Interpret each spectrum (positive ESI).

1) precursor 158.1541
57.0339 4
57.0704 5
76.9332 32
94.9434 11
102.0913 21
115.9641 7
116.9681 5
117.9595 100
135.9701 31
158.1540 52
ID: Ion formula probably C9H20NO+. Some main peaks are unassigned, so the spectrum may be mixed. RT 453 s.

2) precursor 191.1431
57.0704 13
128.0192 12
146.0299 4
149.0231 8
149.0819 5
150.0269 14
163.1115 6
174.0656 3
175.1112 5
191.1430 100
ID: Ion formula probably C13H19O+. This spectrum alone may not be enough to confirm it. RT 454 s.

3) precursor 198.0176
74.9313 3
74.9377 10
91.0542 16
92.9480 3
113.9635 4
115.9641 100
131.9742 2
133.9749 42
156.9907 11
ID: Reads as inorganic or metal-containing ion. RT 456 s.

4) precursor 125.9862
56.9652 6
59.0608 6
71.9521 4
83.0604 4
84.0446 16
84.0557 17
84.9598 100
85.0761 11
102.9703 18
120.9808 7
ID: Probably not a sample metabolite as such: calcium adduct ion, CaC3H4NO2+. RT 457 s.

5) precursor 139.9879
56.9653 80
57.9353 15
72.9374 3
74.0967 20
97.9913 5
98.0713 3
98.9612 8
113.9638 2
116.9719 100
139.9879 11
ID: Reads as inorganic or metal-containing ion. RT 457 s.

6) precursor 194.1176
58.0656 18 C3H8N+
71.9521 21
111.9684 14
112.9667 13
112.9784 7
129.9790 7
130.9774 5
130.9888 10
135.0440 55 C8H7O2+
194.1174 100 precursor
ID: C11H16NO2+; most likely C11H16NO2 as [M]+. No structure assigned. RT 458 s.
Possible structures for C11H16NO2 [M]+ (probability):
  0.48 (4-carboxyphenyl)methyl-trimethylazanium, C[N+](C)(C)Cc1ccc(C(=O)O)cc1
  0.03 (3-carboxyphenyl)methyl-trimethylazanium, C[N+](C)(C)Cc1cccc(C(=O)O)c1
  0.49 something else

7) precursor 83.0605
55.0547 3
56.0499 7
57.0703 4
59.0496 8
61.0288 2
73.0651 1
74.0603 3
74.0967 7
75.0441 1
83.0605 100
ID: The ion is C4H7N2+. RT 458 s.

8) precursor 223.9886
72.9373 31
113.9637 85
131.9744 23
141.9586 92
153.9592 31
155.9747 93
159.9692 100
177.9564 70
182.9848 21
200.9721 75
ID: Reads as inorganic or metal-containing ion. RT 459 s.

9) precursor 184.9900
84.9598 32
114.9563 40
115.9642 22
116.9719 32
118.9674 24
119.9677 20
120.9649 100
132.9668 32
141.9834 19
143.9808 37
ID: Reads as inorganic or metal-containing ion. RT 460 s.

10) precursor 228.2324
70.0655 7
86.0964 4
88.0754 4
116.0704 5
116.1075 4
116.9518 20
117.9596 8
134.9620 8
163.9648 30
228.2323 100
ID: The ion is C14H30NO+. A better scan would help confirm this. RT 460 s.

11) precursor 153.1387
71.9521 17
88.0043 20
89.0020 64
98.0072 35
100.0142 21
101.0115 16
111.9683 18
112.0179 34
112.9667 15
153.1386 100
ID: Ion formula probably C9H17N2+. Another ion of the same compound would help confirm this. Some main peaks are unassigned, so the spectrum may be mixed. RT 460 s.

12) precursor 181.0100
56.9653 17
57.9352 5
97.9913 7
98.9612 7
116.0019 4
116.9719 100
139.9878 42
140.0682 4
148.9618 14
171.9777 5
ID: Reads as inorganic or metal-containing ion. RT 461 s.

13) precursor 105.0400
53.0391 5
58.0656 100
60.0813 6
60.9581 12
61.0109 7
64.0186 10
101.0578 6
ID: No formula scored well. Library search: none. RT 462 s.

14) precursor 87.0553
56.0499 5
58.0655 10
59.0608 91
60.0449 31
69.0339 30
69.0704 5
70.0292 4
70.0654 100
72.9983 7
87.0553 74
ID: C3H7N2O+; most likely C3H6N2O as [M+H]+. No structure assigned. RT 463 s.

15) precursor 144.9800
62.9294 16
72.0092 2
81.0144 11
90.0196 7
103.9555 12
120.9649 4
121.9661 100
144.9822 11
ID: Reads as inorganic or metal-containing ion. RT 463 s.

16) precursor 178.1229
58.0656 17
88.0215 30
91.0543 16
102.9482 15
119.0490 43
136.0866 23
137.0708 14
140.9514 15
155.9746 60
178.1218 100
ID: Ion formula probably C11H16NO+. RT 464 s.

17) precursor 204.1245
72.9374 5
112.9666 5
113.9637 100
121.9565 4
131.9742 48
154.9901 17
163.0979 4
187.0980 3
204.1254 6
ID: Ion formula probably C10H14N5+. This spectrum alone may not be enough to confirm it. Some main peaks are unassigned, so the spectrum may be mixed. RT 466 s.

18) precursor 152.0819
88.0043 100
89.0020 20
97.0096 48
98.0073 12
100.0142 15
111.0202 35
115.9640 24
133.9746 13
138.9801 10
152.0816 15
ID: Ion formula probably C7H10N3O+. This spectrum alone may not be enough to confirm it. Some main peaks are unassigned, so the spectrum may be mixed. RT 468 s.

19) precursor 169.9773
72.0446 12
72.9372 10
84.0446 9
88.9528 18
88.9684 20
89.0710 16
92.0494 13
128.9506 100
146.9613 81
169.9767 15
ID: Reads as inorganic or metal-containing ion. RT 469 s.

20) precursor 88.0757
59.0607 2
60.0447 2 C2H6NO+
70.0654 30 C4H8N+
71.0495 1
72.9981 3
88.0758 100 precursor
ID: The ion is C4H10NO+. RT 469 s.
Possible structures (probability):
  0.28 Diethanolamine, OCCNCCO as [M+H-H2O]+
  0.05 1,2-dimethylaziridin-2-ol, CN1CC1(C)O as [M+H]+
  0.04 2-(1-Aziridinyl)ethanol, OCCN1CC1 as [M+H]+
  0.63 something else

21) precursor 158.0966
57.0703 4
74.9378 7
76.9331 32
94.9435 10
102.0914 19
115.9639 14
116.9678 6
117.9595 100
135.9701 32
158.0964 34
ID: Reads as inorganic or metal-containing ion. RT 470 s.

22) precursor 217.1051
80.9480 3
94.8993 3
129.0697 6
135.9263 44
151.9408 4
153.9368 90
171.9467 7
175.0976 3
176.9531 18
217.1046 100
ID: Reads as inorganic or metal-containing ion. RT 470 s.

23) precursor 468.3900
57.0703 30 C4H9+
71.0858 21 C5H11+
85.1014 11 C6H13+
89.0597 100
133.0856 49
177.1117 10
192.0825 6
283.1748 7 C12H27O7+
323.6846 6
451.3619 8 C24H51O7+
ID: [M+NH4]+ of C24H50O7; a weak lead is Hexaethylene glycol monododecyl ether, CCCCCCCCCCCCOCCOCCOCCOCCOCCOCCO or something close to it. RT 472 s.
Possible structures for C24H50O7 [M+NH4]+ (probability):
  0.55 Hexaethylene glycol monododecyl ether, CCCCCCCCCCCCOCCOCCOCCOCCOCCOCCO
  0.45 something else

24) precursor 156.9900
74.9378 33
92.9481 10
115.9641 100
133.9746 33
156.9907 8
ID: Reads as inorganic or metal-containing ion. RT 473 s.

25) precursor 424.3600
57.0703 27 C4H9+
71.0858 29 C5H11+
85.1014 27 C6H13+
89.0597 100
111.8812 7
133.0859 73
177.1131 7
213.1533 6
239.1502 9 C10H23O6+
407.3380 11 C22H47O6+
ID: [M+NH4]+ of C22H46O6; a weak lead is Laureth-5, CCCCCCCCCCCCOCCOCCOCCOCCOCCO or something close to it. Likely class: Organooxygen compounds. RT 474 s.
Possible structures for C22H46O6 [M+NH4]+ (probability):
  0.68 Laureth-5, CCCCCCCCCCCCOCCOCCOCCOCCOCCO
  0.07 CCCCCC(C)CCCCCOCCOCCOCCOCCOCCO
  0.06 CCCCCCCCC(C)CCOCCOCCOCCOCCOCCO
  0.03 CCCCCCC(C)CCCCOCCOCCOCCOCCOCCO
  0.16 something else

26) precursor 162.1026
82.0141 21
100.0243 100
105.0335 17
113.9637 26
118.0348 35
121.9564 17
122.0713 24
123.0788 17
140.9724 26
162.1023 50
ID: Ion formula probably C9H12N3+. This spectrum alone may not be enough to confirm it. Some main peaks are unassigned, so the spectrum may be mixed. RT 474 s.

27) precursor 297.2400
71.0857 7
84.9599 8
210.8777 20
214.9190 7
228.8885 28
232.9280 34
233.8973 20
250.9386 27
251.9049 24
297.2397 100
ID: Reads as inorganic or metal-containing ion. RT 474 s.

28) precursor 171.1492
72.0447 54 C3H6NO+
72.9374 7
83.0856 14 C6H11+
88.9528 13
89.0710 80 C3H9N2O+
116.9717 7
125.9610 6
130.9661 13
148.9769 22
171.1492 100 precursor
ID: [M+H]+ of C9H18N2O; best candidate, uncertain: 3-Cyclohexyl-1,1-dimethylurea, CN(C)C(=O)NC1CCCCC1. RT 476 s.
Possible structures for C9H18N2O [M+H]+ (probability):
  0.57 3-Cyclohexyl-1,1-dimethylurea, CN(C)C(=O)NC1CCCCC1
  0.43 something else

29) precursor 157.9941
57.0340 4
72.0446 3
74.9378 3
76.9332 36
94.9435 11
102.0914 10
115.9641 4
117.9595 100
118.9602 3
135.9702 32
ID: Reads as inorganic or metal-containing ion. RT 477 s.

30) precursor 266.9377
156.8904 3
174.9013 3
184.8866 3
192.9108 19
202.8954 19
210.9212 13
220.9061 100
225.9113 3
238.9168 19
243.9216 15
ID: Reads as inorganic or metal-containing ion. RT 478 s.

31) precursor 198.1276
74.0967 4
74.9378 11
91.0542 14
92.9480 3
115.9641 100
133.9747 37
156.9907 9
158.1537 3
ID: The ion is C14H16N+. A better scan would help confirm this. Some main peaks are unassigned, so the spectrum may be mixed. RT 478 s.

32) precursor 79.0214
52.0187 3
61.0111 25 C2H5S+
62.0189 6
62.9902 2
63.9981 70
79.0214 100 precursor
ID: Dimethyl sulfoxide, C[S+](C)[O-]; C2H6OS, [M+H]+. No standard was run. RT 479 s.
Possible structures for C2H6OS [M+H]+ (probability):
  0.90 Dimethyl sulfoxide, C[S+](C)[O-]
  0.10 something else

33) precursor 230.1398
58.0656 5 C3H8N+
86.0963 6 C5H12N+
123.9472 5
148.0868 21 C8H10N3+
165.9630 4
189.1133 9 C10H13N4+
230.1408 100 precursor
ID: The ion is C12H16N5+. A better scan would help confirm this. RT 482 s.

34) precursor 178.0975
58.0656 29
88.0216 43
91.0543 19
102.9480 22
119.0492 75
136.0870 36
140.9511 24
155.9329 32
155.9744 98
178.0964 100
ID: Ion formula probably C9H12N3O+. This spectrum alone may not be enough to confirm it. RT 482 s.

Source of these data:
Mass spectrometer: Q Exactive
Method: C18 RP-UHPLC positive, Q Exactive
Run type: blank
Title: cheese cultures - Jan 2018
